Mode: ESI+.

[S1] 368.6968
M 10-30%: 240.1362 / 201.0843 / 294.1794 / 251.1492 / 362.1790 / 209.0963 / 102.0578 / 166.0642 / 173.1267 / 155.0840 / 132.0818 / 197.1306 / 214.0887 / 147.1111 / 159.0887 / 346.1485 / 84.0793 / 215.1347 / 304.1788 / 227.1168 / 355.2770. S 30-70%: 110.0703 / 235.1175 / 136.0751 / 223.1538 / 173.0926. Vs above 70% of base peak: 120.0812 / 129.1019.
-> Low-mass fragments fit 136.0751 C8H10NO+, 129.1019 C6H13N2O+. Possible markers: 136.0751 (tyrosine immonium). Formula: undetermined. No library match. tR 196 s.

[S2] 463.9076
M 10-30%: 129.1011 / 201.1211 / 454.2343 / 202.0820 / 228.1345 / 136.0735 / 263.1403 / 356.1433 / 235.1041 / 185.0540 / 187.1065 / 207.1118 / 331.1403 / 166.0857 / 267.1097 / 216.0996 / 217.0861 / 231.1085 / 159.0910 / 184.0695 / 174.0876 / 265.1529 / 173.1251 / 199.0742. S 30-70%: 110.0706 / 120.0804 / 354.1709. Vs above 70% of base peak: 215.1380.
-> Low-mass fragments fit 159.0910 C10H11N2+, 120.0804 C8H10N+, 110.0706 C5H8N3+. Possible markers: 159.0910 (tryptophan immonium), 120.0804 (phenylalanine immonium), 110.0706 (histidine immonium). Formula: undetermined. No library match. tR 188 s.

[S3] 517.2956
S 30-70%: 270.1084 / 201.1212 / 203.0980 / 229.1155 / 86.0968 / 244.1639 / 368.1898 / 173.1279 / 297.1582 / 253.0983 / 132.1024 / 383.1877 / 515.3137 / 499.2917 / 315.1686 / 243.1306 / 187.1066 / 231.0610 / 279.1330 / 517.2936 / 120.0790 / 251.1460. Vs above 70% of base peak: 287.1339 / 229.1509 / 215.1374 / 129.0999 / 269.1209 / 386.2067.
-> Ion C22H41N6O8+, likely [M+H]+ of C22H40N6O8; structure open. This scan alone may not settle the call. tR 188 s.
Fragment ions: 517.2936 C22H41N6O8+ (precursor); 386.2067 C21H28N3O4+; 383.1877 C12H27N6O8+; 287.1339 C11H19N4O5+; 279.1330 C14H19N2O4+; 270.1084 C11H16N3O5+; 251.1460 C7H19N6O4+; 229.1155 C8H15N5O3+•; 187.1066 C8H15N2O3+; 173.1279 C8H17N2O2+; 132.1024 C6H14NO2+; 86.0968 C5H12N+

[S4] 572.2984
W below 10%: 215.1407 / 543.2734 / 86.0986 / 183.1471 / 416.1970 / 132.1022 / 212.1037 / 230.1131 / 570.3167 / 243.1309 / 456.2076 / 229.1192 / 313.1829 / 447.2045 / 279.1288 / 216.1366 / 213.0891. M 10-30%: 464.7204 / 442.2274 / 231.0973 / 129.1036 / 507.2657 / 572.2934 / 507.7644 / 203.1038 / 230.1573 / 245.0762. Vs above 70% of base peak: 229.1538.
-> Formula: undetermined. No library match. tR 190 s.

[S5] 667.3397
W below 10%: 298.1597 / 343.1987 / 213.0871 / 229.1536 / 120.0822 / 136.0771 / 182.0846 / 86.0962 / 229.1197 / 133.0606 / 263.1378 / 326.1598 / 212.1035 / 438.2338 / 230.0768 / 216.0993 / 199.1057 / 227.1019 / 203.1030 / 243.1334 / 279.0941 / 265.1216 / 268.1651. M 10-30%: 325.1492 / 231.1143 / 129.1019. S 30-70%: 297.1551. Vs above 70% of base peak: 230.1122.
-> Best ion formula, uncertain: C29H47N8O10+. tR 197 s.
Fragment ions: 438.2338 C20H32N5O6+; 343.1987 C16H23N8O+; 297.1551 C13H21N4O4+; 263.1378 C14H19N2O3+; 230.1122 C9H16N3O4+; 229.1536 C11H21N2O3+; 229.1197 C11H13N6+; 133.0606 C4H9N2O3+; 129.1019 C6H13N2O+; 86.0962 C5H12N+

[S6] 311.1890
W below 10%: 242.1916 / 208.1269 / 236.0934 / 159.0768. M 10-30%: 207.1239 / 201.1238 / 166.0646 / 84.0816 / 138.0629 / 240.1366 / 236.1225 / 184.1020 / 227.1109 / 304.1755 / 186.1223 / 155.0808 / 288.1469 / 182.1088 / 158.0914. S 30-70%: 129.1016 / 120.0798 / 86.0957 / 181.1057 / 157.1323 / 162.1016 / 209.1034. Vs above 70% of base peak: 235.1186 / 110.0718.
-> Low-mass fragments fit 129.1016 C6H13N2O+. Formula: undetermined. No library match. tR 192 s.

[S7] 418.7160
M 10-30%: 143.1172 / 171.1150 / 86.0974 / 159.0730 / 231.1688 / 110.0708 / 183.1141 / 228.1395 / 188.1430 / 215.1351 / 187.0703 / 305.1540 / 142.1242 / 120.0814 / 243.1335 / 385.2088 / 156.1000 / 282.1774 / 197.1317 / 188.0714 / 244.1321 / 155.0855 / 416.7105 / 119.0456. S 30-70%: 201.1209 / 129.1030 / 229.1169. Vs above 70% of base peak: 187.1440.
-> Low-mass fragments fit 155.0855 C12H11+, 143.1172 C7H15N2O+, 110.0708 C5H8N3+. Possible markers: 110.0708 (histidine immonium). Formula: undetermined. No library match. tR 192 s.

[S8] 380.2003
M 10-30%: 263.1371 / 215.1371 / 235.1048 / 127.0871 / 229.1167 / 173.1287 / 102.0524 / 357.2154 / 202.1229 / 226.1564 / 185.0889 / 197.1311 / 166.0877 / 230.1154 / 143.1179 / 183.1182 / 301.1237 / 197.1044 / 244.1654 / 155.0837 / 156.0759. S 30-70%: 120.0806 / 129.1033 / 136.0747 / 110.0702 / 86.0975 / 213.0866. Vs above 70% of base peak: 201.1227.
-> Low-mass fragments fit 143.1179 C7H15N2O+, 120.0806 C8H10N+. Possible markers: 120.0806 (phenylalanine immonium). Formula: undetermined. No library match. tR 191 s.

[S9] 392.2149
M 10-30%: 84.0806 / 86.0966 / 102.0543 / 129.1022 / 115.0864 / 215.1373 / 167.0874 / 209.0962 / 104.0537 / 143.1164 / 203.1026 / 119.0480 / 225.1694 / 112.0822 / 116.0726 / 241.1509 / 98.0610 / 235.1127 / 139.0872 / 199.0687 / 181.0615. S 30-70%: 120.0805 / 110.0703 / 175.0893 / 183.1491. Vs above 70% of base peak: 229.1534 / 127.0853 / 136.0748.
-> Low-mass fragments fit 129.1022 C6H13N2O+, 120.0805 C8H10N+, 115.0864 C5H11N2O+, 102.0543 C4H8NO2+, 86.0966 C5H12N+, 84.0806 C5H10N+. Possible markers: 120.0805 (phenylalanine immonium), 86.0966 (leucine or isoleucine immonium), 84.0806 (lysine or pipecolate immonium). Formula: undetermined. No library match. tR 193 s.

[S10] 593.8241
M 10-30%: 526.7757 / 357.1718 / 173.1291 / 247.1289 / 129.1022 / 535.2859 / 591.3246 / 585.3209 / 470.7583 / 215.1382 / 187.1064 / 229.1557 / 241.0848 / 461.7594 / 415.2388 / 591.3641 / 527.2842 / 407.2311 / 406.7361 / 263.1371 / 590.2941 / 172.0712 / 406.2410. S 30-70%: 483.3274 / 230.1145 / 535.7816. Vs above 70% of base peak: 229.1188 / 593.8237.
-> Low-mass fragments fit 172.0712 C6H10N3O3+, 129.1022 C6H13N2O+. Formula: undetermined. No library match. tR 197 s.

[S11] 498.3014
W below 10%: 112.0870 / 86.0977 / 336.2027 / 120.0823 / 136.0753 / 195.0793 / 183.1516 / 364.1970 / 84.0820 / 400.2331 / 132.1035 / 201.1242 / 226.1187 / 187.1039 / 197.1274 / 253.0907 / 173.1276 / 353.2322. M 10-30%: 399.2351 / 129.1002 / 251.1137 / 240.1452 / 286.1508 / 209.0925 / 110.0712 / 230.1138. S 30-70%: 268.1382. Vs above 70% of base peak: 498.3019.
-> Ion C22H40N7O6+, likely [M+H]+ of C22H39N7O6; structure open. tR 189 s.
Structure candidates for C22H39N7O6 [M+H]+, most likely first: CC(C)CC(NC(=O)C(CCCNC(=N)N)NC(=O)C1CCC(=O)N1)C(=O)NC(C(=O)O)C(C)C (in silico) (12%); CCC(C)C(NC(=O)C(CCCNC(=N)N)NC(=O)C1CCC(=O)N1)C(=O)NC(C(=O)O)C(C)C (in silico) (5%); other (83%)
Fragment ions: 498.3019 C22H40N7O6+ (precursor); 400.2331 C21H30N5O3+ (loss of CH10N2O3); 364.1970 C17H26N5O4+; 336.2027 C16H26N5O3+; 286.1508 C11H20N5O4+; 253.0907 C8H11N7O3+•; 251.1137 C11H15N4O3+; 240.1452 C10H18N5O2+; 226.1187 C10H16N3O3+; 209.0925 C10H13N2O3+; 197.1274 C10H17N2O2+; 195.0793 C14H11O+; 173.1276 C8H17N2O2+; 136.0753 C8H10NO+; 112.0870 C5H10N3+; 110.0712 C5H8N3+

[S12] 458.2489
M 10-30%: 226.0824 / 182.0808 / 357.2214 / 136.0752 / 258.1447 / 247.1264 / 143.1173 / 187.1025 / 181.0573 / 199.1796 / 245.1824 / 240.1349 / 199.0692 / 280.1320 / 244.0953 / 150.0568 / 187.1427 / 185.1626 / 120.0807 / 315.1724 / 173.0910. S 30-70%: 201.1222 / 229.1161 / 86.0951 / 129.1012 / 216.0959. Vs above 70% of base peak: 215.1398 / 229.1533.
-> Low-mass fragments fit 143.1173 C7H15N2O+, 136.0752 C8H10NO+, 120.0807 C8H10N+. Possible markers: 136.0752 (tyrosine immonium), 120.0807 (phenylalanine immonium). Formula: undetermined. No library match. tR 197 s.

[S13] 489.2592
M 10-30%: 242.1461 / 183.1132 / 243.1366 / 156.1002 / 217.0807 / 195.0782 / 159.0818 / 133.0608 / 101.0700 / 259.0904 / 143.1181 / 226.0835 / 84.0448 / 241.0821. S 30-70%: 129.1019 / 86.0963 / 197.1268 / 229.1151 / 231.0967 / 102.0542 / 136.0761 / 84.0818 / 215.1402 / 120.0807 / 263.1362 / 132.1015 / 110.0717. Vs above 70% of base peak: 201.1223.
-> Low-mass fragments fit 132.1015 C6H14NO2+, 129.1019 C6H13N2O+, 120.0807 C8H10N+, 86.0963 C5H12N+. Possible markers: 120.0807 (phenylalanine immonium). Formula: undetermined. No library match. tR 195 s.

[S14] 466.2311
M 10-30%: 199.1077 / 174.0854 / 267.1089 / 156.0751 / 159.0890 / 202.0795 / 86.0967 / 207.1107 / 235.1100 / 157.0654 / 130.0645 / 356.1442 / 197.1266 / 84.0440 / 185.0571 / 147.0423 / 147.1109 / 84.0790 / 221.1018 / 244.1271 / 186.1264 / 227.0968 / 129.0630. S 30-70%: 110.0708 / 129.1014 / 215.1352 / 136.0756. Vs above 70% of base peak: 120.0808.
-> Low-mass fragments fit 136.0756 C8H10NO+, 130.0645 C9H8N+, 120.0808 C8H10N+, 110.0708 C5H8N3+, 86.0967 C5H12N+, 84.0440 C4H6NO+. Possible markers: 136.0756 (tyrosine immonium), 130.0645 (indole methylene), 120.0808 (phenylalanine immonium). Formula: undetermined. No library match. tR 188 s.

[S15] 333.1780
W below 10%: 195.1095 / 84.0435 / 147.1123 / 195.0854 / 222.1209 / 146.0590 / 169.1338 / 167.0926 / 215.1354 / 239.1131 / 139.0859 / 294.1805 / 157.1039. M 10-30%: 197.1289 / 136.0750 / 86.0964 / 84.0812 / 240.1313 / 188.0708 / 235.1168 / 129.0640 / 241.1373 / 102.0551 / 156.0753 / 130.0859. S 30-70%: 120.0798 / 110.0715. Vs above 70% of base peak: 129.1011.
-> Best ion formula, uncertain: C16H26N2NaO4+. Another ion of the same compound would help confirm this. tR 190 s.
Fragment ions: 215.1354 C8H20N2NaO3+; 195.1095 C8H16N2NaO2+; 169.1338 C9H17N2O+; 147.1123 C6H15N2O2+; 146.0590 C9H8NO+; 139.0859 C7H11N2O+; 136.0750 C8H10NO+; 130.0859 C6H12NO2+; 129.1011 C6H13N2O+; 129.0640 C3H10N2NaO2+; 120.0798 C8H10N+; 102.0551 C4H8NO2+; 86.0964 C5H12N+; 84.0812 C5H10N+; 84.0435 C4H6NO+

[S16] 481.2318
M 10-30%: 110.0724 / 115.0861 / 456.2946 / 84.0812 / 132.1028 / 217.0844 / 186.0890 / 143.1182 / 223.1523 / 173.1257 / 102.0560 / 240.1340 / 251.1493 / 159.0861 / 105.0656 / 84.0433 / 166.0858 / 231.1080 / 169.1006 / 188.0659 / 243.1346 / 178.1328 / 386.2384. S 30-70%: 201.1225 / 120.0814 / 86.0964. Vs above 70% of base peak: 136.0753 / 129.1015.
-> Low-mass fragments fit 169.1006 C13H13+, 166.0858 C9H12NO2+, 136.0753 C8H10NO+, 129.1015 C6H13N2O+, 115.0861 C5H11N2O+, 105.0656 C3H9N2O2+, 86.0964 C5H12N+. Possible markers: 136.0753 (tyrosine immonium), 86.0964 (leucine or isoleucine immonium). Formula: undetermined. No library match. tR 191 s.

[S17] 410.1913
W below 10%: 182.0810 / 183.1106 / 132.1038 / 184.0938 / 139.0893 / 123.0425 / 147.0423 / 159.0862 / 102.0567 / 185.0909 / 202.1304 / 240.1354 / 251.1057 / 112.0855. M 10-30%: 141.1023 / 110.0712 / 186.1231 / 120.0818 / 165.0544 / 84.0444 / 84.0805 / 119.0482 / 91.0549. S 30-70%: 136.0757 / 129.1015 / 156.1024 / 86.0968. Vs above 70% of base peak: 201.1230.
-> Ion C19H28N3O7+, likely [M+H]+ of C19H27N3O7; structure open. tR 193 s.
Structure candidates for C19H27N3O7 [M+H]+, most likely first: Asp-Leu-Tyr, CC(C)CC(NC(=O)C(N)CC(=O)O)C(=O)NC(Cc1ccc(O)cc1)C(=O)O (30%); Asp-Ile-Tyr, CCC(C)C(NC(=O)C(N)CC(=O)O)C(=O)NC(Cc1ccc(O)cc1)C(=O)O (7%); other (63%)
Fragment ions: 251.1057 C17H15O2+; 201.1230 C9H17N2O3+; 186.1231 C8H16N3O2+; 185.0909 C8H13N2O3+; 182.0810 C9H12NO3+; 165.0544 C9H9O3+; 156.1024 C8H14NO2+; 141.1023 C7H13N2O+; 136.0757 C8H10NO+; 129.1015 C6H13N2O+; 119.0482 C8H7O+; 110.0712 C5H8N3+; 91.0549 C7H7+; 86.0968 C5H12N+; 84.0805 C5H10N+; 84.0444 C4H6NO+

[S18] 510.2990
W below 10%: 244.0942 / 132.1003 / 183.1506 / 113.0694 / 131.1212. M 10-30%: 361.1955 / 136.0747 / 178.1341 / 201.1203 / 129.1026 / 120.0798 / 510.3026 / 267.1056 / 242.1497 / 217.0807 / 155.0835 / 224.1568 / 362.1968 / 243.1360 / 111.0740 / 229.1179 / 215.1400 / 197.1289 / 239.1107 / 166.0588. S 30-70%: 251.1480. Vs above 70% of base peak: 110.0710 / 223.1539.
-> Low-mass fragments fit 110.0710 C5H8N3+. Possible markers: 110.0710 (histidine immonium). Formula: undetermined. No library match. tR 193 s.

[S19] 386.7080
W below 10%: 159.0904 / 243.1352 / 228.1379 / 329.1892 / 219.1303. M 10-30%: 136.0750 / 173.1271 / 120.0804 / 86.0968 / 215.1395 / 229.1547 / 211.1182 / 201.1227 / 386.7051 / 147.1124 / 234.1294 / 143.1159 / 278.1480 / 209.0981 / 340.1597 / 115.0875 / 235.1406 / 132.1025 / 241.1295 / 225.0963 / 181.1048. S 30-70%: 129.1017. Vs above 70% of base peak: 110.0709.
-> Low-mass fragments fit 147.1124 C6H15N2O2+, 136.0750 C8H10NO+, 129.1017 C6H13N2O+, 120.0804 C8H10N+, 110.0709 C5H8N3+. Possible markers: 136.0750 (tyrosine immonium), 120.0804 (phenylalanine immonium), 110.0709 (histidine immonium). Formula: undetermined. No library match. tR 191 s.

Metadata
Source: Homo sapiens
MS platform: maXis
Clinical group: cystic fibrosis
Method: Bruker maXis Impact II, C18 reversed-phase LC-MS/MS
Material: sputum
Extract: ethyl acetate and methanol
Dataset: Longitudinal CF Sputum Samples
